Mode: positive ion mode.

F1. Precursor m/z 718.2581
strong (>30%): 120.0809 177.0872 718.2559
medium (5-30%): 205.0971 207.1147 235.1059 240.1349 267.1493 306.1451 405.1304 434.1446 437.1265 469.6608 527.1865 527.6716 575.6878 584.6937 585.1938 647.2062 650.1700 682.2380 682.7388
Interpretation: Precursor loses 2 H2O to 682.2380. Fragments with one fitting formula: 120.0809 C8H10N+. Commonly read as 120.0809 (phenylalanine immonium), though other structures fit. Observed at 222 s.

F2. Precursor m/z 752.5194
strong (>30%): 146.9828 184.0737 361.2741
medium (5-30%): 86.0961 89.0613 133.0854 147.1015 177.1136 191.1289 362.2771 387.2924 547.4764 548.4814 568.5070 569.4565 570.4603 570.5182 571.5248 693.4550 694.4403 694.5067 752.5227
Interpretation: C42H75NO8P+; most likely C42H74NO8P as [M+H]+. No structure assigned. (p = 0.76). Observed at 494 s.
Assigned peaks: 86.0961: C5H12N+ | 147.1015: C7H15O3+ | 184.0737: C5H15NO4P+ | 191.1289: C9H19O4+ | 361.2741: C23H37O3+ | 387.2924: C25H39O3+ | 693.4550: C39H66O8P+ (C3H9N lost) | 694.4403: C38H65NO8P+ (C4H10 lost) | 752.5227: precursor

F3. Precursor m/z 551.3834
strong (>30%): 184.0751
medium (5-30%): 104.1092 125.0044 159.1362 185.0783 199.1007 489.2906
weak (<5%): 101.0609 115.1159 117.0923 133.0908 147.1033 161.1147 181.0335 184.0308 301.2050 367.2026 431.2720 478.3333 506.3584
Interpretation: Tentatively the lipid LPC 19:2 (C27H52NO7P, [M+NH4]+). (p = 0.59). Observed at 439 s.
Assigned peaks: 147.1033: C7H15O3+ | 367.2026: C15H32N2O6P+ (C12H24O lost)

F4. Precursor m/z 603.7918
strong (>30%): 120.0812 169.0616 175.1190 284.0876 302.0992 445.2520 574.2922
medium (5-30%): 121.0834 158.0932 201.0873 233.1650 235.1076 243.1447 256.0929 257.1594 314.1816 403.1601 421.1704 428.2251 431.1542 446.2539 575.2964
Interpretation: Fragments with one fitting formula: 120.0812 C8H10N+. Commonly read as 120.0812 (phenylalanine immonium), though other structures fit. Observed at 188 s.

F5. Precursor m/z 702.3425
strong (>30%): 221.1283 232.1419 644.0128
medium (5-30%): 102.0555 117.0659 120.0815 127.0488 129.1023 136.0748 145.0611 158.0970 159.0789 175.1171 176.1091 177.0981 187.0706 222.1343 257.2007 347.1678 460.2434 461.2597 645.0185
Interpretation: Fragments with one fitting formula: 158.0970 C11H12N+, 120.0815 C8H10N+, 102.0555 C4H8NO2+. Commonly read as 120.0815 (phenylalanine immonium), though other structures fit. Observed at 268 s.

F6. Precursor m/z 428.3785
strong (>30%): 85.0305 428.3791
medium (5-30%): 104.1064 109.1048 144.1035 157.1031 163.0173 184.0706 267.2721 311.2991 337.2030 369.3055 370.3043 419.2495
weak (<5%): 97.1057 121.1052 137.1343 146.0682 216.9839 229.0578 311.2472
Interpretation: Precursor loses C3H9N to 369.3055. Fragments with one fitting formula: 144.1035 C7H14NO2+, 104.1064 C5H14NO+. Observed at 438 s.

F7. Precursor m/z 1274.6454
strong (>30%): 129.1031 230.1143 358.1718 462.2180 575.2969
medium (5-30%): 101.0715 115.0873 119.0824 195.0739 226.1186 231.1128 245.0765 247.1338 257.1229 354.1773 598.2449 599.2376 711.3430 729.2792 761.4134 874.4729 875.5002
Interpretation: Fragments with one fitting formula: 115.0873 C5H11N2O+, 101.0715 C4H9N2O+. Observed at 318 s.

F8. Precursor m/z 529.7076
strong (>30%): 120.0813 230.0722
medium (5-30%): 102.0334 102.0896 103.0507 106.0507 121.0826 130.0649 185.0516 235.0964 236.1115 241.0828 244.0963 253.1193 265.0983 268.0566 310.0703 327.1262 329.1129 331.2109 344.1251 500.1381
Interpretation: Fragments with one fitting formula: 120.0813 C8H10N+, 106.0507 C3H8NO3+. Commonly read as 120.0813 (phenylalanine immonium), though other structures fit. Observed at 197 s.

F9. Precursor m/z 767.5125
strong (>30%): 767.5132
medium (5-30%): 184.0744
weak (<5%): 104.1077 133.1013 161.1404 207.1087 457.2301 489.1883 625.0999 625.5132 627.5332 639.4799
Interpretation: Fragments with one fitting formula: 161.1404 C6H17N4O+, 133.1013 C10H13+, 104.1077 C5H14NO+. Commonly read as 104.1077 (choline), though other structures fit. Observed at 373 s.

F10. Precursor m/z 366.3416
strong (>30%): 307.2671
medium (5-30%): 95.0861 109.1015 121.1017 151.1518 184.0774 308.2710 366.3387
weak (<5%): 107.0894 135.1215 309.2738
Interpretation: Precursor loses C3H9N to 307.2671. Fragments with one fitting formula: 121.1017 C9H13+, 109.1015 C8H13+, 95.0861 C7H11+. Observed at 406 s.

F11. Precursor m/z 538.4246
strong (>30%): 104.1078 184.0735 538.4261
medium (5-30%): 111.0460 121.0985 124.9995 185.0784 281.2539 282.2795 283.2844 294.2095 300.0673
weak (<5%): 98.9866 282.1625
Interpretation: Tentatively the lipid LPC O-20:0 (C28H60NO6P, [M+H]+). (p = 0.66). Observed at 513 s.
Assigned peaks: 104.1078: C5H14NO+ | 124.9995: C2H6O4P+ | 184.0735: C5H15NO4P+ | 282.2795: C18H36NO+ | 294.2095: C17H28NO3+ | 538.4261: precursor

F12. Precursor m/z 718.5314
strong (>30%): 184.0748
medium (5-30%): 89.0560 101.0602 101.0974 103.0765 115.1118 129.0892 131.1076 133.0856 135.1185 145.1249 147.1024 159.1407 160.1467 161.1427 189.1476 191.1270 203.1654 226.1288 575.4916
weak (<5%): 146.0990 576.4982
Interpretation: Fragments with one fitting formula: 135.1185 C10H15+, 103.0765 C5H11O2+, 101.0974 C6H13O+. Formula candidates: C42H72NO8+ (score 0.08, explains 80%). Observed at 372 s.

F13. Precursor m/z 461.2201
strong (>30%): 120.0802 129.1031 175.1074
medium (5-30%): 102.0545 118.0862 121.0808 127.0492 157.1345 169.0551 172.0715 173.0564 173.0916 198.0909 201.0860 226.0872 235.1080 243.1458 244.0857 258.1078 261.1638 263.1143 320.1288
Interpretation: Fragments with one fitting formula: 118.0862 C5H12NO2+, 102.0545 C4H8NO2+. Observed at 204 s.

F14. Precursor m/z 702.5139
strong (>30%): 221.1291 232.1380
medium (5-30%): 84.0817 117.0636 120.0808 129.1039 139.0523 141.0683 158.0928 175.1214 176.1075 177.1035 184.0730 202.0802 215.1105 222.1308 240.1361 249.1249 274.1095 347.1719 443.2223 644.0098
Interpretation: Fragments with one fitting formula: 129.1039 C6H13N2O+, 120.0808 C8H10N+, 84.0817 C5H10N+. Commonly read as 120.0808 (phenylalanine immonium), though other structures fit. Observed at 280 s.

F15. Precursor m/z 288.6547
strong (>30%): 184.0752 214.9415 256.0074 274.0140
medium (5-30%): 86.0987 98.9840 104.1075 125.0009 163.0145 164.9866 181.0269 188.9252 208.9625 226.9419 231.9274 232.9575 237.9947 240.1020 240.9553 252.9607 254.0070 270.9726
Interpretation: No confident match or formula. Observed at 384 s.

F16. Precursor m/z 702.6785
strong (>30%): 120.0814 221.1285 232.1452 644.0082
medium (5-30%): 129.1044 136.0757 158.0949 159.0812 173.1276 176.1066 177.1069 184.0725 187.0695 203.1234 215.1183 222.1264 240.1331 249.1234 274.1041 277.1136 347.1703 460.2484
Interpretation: Fragments with one fitting formula: 120.0814 C8H10N+. Commonly read as 120.0814 (phenylalanine immonium), though other structures fit. Observed at 260 s.

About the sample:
Organism or sample type: Homo sapiens
Acquired on: maXis
Material: plasma
Data set: S aureus infection biomarkers
